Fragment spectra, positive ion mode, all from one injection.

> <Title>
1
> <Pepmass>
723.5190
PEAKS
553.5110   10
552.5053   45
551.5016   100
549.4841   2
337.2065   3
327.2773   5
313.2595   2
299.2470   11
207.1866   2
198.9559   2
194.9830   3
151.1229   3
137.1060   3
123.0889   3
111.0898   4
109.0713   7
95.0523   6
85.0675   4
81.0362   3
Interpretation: Ion formula probably C38H76O10P+. Retention time: 6.5 min.
Peak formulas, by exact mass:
- 551.5016 = C35H67O4+

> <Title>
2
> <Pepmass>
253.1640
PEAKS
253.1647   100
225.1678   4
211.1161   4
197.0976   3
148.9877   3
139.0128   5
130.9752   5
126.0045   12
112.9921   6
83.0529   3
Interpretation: Precursor loses CO to 225.1678, C3H6 to 211.1161. Retention time: 5.1 min.

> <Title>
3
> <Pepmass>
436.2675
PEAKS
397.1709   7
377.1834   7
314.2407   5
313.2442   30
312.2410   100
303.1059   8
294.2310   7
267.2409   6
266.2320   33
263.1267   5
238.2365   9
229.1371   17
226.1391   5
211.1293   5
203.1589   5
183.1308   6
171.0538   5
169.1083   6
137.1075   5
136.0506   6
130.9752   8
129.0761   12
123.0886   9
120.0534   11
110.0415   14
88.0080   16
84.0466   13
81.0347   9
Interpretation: Small ions: 169.1083 C7H13N4O+, 137.1075 C8H13N2+. Retention time: 4.7 min.

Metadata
Organism listed for the study: Skin microbe isolates
MS platform: impact HD
Extract: SPE HLB, 100% MeOH elution
Setting: human skin isolate
Material: culture extract of skin isolate
Medium: TSB
Dataset: Human Skin Microbiome Isolates
